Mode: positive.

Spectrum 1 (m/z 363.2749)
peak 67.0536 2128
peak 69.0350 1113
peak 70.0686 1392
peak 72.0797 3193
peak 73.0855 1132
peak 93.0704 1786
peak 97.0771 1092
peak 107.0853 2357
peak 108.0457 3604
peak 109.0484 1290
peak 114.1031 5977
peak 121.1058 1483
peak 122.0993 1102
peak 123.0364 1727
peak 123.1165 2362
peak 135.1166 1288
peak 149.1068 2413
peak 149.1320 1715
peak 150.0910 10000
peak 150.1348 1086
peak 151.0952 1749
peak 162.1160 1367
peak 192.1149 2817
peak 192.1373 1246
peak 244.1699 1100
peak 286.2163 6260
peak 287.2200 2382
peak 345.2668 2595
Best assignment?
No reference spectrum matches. Ranked ion formulas (unconfirmed): C20H35N4O2+ (score 0.29, explains 81%). Mass differences fit H2O to 345.2668. Low-mass fragments fit 135.1166 C10H15+, 107.0853 C8H11+, 97.0771 C5H9N2+, 93.0704 C7H9+, 72.0797 C4H10N+. Retention time: 118 s.

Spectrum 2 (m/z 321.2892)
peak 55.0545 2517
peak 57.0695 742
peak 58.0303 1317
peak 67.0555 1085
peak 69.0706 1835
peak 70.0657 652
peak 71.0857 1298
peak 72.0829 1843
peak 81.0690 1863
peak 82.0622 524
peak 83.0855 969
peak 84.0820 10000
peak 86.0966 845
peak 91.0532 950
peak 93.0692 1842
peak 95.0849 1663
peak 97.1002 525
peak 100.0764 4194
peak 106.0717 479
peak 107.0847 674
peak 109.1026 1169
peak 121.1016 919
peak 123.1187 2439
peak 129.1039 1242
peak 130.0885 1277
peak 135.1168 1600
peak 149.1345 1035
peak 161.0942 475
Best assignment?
Ion formula probably C20H37N2O+. The call may need more than this one scan. (p = 0.50). Retention time: 132 s.
Fragment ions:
- m/z 55.0545 C4H7+
- m/z 57.0695 C4H9+
- m/z 67.0555 C5H7+
- m/z 69.0706 C5H9+
- m/z 70.0657 C4H8N+
- m/z 71.0857 C5H11+
- m/z 81.0690 C6H9+
- m/z 83.0855 C6H11+
- m/z 84.0820 C5H10N+
- m/z 86.0966 C5H12N+
- m/z 91.0532 C7H7+
- m/z 93.0692 C7H9+
- m/z 95.0849 C7H11+
- m/z 97.1002 C7H13+
- m/z 100.0764 C5H10NO+
- m/z 107.0847 C8H11+
- m/z 121.1016 C9H13+
- m/z 135.1168 C10H15+

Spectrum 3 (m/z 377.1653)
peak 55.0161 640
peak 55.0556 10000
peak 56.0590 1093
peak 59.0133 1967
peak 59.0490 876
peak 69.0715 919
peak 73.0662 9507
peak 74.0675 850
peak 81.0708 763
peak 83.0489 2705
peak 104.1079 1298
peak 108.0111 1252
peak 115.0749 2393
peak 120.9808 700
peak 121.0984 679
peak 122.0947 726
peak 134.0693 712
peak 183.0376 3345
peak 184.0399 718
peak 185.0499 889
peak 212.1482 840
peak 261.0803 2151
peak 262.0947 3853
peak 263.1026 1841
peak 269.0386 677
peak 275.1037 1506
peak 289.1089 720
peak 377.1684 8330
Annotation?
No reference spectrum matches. Formula: undetermined. Low-mass fragments fit 104.1079 C5H14NO+, 81.0708 C6H9+, 59.0490 C3H7O+, 59.0133 C2H3O2+, 55.0556 C4H7+. Retention time: 136 s.

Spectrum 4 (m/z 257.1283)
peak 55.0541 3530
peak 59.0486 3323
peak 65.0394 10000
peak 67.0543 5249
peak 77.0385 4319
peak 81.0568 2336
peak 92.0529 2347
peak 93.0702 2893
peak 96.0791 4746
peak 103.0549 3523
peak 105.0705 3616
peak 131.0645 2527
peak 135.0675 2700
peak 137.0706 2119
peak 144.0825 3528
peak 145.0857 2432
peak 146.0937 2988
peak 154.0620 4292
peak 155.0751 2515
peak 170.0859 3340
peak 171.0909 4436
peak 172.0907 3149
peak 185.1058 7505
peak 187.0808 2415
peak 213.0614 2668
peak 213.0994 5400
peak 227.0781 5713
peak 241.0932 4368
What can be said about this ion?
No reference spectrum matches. Formula: undetermined. Low-mass fragments fit 105.0705 C8H9+, 103.0549 C8H7+, 93.0702 C7H9+, 77.0385 C6H5+, 67.0543 C5H7+, 65.0394 C5H5+, 59.0486 C3H7O+, 55.0541 C4H7+. Retention time: 142 s.

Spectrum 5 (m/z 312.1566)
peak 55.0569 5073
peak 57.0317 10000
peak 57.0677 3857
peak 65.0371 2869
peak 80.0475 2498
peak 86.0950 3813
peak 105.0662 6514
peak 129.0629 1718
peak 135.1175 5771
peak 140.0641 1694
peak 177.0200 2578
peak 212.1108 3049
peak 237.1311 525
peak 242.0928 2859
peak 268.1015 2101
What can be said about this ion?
Ion formula probably C17H23NNaO3+. This ion alone may not settle the call. Retention time: 145 s.

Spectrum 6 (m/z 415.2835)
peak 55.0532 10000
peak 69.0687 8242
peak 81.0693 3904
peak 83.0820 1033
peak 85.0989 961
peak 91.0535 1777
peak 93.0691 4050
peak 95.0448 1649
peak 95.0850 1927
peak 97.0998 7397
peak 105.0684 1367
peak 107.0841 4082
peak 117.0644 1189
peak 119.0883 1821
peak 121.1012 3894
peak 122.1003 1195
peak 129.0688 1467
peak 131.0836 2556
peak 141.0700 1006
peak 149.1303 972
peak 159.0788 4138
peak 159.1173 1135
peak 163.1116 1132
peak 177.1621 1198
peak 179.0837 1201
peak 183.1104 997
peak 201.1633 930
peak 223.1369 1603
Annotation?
Ion formula probably C26H39O4+. (p = 0.87). Retention time: 149 s.
Fragment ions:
- m/z 55.0532 C4H7+
- m/z 69.0687 C5H9+
- m/z 81.0693 C6H9+
- m/z 91.0535 C7H7+
- m/z 93.0691 C7H9+
- m/z 95.0850 C7H11+
- m/z 97.0998 C7H13+
- m/z 105.0684 C8H9+
- m/z 107.0841 C8H11+
- m/z 121.1012 C9H13+
- m/z 129.0688 C10H9+
- m/z 141.0700 C11H9+
- m/z 159.0788 C11H11O+
- m/z 159.1173 C12H15+
- m/z 163.1116 C11H15O+
- m/z 177.1621 C13H21+
- m/z 179.0837 C14H11+
- m/z 201.1633 C15H21+

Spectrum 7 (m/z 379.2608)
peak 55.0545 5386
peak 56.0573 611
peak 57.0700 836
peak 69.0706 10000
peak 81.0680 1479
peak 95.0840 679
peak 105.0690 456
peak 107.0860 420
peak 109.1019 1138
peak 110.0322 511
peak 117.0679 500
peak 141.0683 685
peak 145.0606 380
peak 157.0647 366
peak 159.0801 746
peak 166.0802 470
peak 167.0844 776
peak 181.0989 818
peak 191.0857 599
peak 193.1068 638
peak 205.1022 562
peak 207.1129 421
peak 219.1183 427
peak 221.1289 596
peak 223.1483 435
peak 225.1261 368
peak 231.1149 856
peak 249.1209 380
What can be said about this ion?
Ion formula probably C26H35O2+. This ion alone may not settle the call. (p = 0.84). Retention time: 154 s.
Fragment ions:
- m/z 55.0545 C4H7+
- m/z 57.0700 C4H9+
- m/z 69.0706 C5H9+
- m/z 95.0840 C7H11+
- m/z 105.0690 C8H9+
- m/z 107.0860 C8H11+
- m/z 109.1019 C8H13+
- m/z 141.0683 C11H9+
- m/z 159.0801 C11H11O+
- m/z 167.0844 C13H11+
- m/z 191.0857 C15H11+
- m/z 205.1022 C16H13+
- m/z 219.1183 C17H15+
- m/z 223.1483 C17H19+

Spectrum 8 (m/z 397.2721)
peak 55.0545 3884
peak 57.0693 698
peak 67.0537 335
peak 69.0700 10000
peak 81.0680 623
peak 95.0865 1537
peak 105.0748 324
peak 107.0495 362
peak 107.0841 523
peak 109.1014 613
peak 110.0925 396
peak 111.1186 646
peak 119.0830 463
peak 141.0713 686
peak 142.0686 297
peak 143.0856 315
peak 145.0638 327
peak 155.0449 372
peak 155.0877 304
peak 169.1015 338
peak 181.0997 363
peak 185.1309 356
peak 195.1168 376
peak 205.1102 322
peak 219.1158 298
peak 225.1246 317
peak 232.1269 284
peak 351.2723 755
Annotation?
Ion formula probably C26H37O3+. (p = 0.87). Retention time: 154 s.
Fragment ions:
- m/z 55.0545 C4H7+
- m/z 57.0693 C4H9+
- m/z 69.0700 C5H9+
- m/z 95.0865 C7H11+
- m/z 107.0841 C8H11+
- m/z 109.1014 C8H13+

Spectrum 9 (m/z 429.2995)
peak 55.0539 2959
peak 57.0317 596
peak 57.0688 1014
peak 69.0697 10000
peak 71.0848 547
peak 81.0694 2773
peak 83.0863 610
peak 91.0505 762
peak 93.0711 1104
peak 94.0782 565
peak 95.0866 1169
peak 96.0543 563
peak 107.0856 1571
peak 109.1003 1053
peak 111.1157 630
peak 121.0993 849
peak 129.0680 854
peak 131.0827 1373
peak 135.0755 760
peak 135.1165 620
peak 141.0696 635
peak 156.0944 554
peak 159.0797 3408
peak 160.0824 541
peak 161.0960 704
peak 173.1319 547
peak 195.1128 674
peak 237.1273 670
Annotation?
Ion formula probably C27H41O4+. (p = 0.60). Retention time: 160 s.
Fragment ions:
- m/z 55.0539 C4H7+
- m/z 57.0688 C4H9+
- m/z 69.0697 C5H9+
- m/z 71.0848 C5H11+
- m/z 81.0694 C6H9+
- m/z 83.0863 C6H11+
- m/z 93.0711 C7H9+
- m/z 95.0866 C7H11+
- m/z 107.0856 C8H11+
- m/z 109.1003 C8H13+
- m/z 111.1157 C8H15+
- m/z 135.1165 C10H15+
- m/z 141.0696 C11H9+
- m/z 159.0797 C11H11O+
- m/z 161.0960 C11H13O+
- m/z 173.1319 C13H17+

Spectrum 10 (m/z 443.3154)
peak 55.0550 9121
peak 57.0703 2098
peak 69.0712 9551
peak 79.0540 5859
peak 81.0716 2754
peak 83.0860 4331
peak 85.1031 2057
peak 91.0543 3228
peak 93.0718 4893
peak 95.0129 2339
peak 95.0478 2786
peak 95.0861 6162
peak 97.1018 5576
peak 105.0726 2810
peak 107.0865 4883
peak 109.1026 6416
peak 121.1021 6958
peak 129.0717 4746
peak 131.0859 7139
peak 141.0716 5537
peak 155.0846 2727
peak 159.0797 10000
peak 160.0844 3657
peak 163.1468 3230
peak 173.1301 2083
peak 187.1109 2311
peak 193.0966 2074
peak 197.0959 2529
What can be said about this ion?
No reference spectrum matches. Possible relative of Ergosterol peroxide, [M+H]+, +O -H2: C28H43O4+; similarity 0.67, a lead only. Formula: undetermined. Low-mass fragments fit 131.0859 C10H11+, 121.1021 C9H13+, 107.0865 C8H11+, 97.1018 C7H13+, 95.0861 C7H11+, 95.0129 C5H3O2+, 91.0543 C7H7+, 83.0860 C6H11+, 69.0712 C5H9+, 57.0703 C4H9+, 55.0550 C4H7+. Often a marker: 91.0543 (benzyl or tropylium); isomers are possible. Retention time: 162 s.

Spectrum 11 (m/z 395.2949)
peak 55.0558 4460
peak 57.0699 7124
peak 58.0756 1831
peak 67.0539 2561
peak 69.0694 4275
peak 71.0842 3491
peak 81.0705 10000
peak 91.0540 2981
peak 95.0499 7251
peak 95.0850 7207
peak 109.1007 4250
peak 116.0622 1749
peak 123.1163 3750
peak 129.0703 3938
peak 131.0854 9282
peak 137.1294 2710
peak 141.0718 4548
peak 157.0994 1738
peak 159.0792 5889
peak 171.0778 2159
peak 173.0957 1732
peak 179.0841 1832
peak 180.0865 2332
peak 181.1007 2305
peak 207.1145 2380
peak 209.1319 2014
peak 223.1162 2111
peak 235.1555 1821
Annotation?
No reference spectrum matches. Formula: undetermined. Low-mass fragments fit 131.0854 C10H11+, 129.0703 C10H9+, 81.0705 C6H9+, 71.0842 C5H11+, 69.0694 C5H9+, 57.0699 C4H9+. Retention time: 166 s.

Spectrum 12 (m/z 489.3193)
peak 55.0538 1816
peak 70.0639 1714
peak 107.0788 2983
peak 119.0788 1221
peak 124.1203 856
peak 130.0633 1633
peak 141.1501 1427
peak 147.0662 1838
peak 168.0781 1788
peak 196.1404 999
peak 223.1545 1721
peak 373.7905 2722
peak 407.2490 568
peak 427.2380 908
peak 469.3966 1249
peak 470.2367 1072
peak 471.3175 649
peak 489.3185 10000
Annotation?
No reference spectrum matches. Formula: undetermined. Low-mass fragments fit 70.0639 C4H8N+, 55.0538 C4H7+. Often a marker: 70.0639 (proline immonium); isomers are possible. Retention time: 166 s.

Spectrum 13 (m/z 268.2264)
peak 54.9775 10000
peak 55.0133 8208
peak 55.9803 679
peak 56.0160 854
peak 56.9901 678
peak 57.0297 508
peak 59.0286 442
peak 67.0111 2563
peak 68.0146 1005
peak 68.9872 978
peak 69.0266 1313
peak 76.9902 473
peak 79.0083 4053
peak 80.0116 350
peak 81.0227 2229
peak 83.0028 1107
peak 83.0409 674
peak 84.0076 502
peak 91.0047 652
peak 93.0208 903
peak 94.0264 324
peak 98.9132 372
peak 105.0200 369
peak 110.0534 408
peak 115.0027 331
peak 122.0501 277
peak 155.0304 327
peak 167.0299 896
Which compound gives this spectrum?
Composition C16H30NO2+; not identified further. This scan alone may not settle the call. Much of the strong signal is not assigned to this ion. Retention time: 175 s.

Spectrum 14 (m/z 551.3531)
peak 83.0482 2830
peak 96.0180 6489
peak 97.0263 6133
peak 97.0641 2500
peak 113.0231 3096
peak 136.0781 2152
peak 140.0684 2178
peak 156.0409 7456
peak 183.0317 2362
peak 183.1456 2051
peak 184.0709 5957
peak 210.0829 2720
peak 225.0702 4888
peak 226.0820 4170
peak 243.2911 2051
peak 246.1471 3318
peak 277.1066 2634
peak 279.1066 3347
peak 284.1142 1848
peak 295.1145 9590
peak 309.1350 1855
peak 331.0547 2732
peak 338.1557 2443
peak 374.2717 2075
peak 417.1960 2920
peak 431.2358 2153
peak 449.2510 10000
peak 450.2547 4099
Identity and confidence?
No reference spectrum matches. Formula: undetermined. Low-mass fragments fit 113.0231 C5H5O3+, 96.0180 C3H2N3O+. Retention time: 177 s.

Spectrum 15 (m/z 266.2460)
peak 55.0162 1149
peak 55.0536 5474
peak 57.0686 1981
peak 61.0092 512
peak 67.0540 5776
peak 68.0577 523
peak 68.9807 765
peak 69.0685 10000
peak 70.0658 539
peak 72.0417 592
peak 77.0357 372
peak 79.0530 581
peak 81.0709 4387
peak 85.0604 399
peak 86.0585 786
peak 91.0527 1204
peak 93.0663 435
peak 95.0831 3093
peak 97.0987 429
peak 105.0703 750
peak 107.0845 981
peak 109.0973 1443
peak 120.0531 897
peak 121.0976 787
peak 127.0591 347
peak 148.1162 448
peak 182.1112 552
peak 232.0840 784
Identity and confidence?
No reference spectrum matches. Ranked ion formulas (unconfirmed): C17H32NO+ (score 0.68, explains 65%). Under C17H32NO+: assigned ions: 107.0845 C8H11+, 105.0703 C8H9+, 91.0527 C7H7+, 86.0585 C4H8NO+, 81.0709 C6H9+, 79.0530 C6H7+, 70.0658 C4H8N+, 69.0685 C5H9+, 67.0540 C5H7+, 57.0686 C4H9+, 55.0536 C4H7+. Retention time: 180 s.

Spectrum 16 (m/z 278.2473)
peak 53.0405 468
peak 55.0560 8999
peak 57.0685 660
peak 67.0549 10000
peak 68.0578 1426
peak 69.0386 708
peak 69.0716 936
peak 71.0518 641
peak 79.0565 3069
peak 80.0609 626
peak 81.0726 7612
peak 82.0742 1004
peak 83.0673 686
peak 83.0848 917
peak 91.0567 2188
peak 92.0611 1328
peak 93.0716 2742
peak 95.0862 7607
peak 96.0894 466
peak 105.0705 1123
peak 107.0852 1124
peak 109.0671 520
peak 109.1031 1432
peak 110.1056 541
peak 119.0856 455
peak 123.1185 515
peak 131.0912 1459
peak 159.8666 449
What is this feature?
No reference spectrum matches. Formula: undetermined. Low-mass fragments fit 105.0705 C8H9+, 95.0862 C7H11+, 83.0848 C6H11+, 67.0549 C5H7+, 57.0685 C4H9+. Retention time: 182 s.

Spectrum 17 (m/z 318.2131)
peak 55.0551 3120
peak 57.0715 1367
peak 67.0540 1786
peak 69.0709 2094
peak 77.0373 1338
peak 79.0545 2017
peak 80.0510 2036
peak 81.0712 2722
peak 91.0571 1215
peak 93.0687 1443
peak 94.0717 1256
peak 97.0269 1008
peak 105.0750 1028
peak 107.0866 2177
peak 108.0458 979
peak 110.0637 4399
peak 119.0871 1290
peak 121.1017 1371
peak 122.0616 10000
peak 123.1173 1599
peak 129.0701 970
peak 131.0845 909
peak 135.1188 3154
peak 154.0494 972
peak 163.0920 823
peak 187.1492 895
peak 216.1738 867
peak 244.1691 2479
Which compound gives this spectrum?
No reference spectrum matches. Formula: undetermined. Low-mass fragments fit 123.1173 C9H15+, 121.1017 C9H13+, 107.0866 C8H11+, 81.0712 C6H9+, 79.0545 C6H7+, 69.0709 C5H9+, 67.0540 C5H7+, 55.0551 C4H7+. Retention time: 182 s.

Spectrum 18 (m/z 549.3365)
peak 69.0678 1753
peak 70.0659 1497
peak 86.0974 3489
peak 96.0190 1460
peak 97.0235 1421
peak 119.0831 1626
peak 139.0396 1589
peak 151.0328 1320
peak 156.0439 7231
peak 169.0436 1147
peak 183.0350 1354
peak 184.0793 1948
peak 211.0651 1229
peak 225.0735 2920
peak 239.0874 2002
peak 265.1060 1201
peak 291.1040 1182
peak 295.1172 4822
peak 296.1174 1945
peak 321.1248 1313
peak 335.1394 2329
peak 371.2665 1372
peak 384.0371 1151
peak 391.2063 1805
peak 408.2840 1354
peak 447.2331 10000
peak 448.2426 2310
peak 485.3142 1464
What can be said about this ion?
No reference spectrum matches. Formula: undetermined. Low-mass fragments fit 86.0974 C5H12N+, 70.0659 C4H8N+. Often a marker: 86.0974 (leucine or isoleucine immonium); isomers are possible. Retention time: 185 s.

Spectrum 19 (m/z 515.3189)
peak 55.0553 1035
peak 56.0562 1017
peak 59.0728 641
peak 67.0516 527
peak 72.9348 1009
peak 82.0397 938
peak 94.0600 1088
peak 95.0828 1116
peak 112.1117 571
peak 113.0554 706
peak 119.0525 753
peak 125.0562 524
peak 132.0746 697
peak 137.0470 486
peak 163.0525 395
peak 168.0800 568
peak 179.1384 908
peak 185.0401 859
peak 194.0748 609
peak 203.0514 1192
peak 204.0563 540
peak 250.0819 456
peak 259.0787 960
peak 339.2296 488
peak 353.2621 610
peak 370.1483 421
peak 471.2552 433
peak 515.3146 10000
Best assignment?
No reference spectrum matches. Formula: undetermined. Low-mass fragments fit 112.1117 C7H14N+, 55.0553 C4H7+. Retention time: 191 s.

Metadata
Source given for the study: Marine sponges, algae and tunicates
Study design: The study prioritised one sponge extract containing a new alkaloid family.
Material: marine sponge n-BuOH extract
Extract: n-BuOH partition of EtOH extract
Method: UPLC-QTOF MS/MS, Agilent 6545
Data set: Marine Specimens Lab
MassIVE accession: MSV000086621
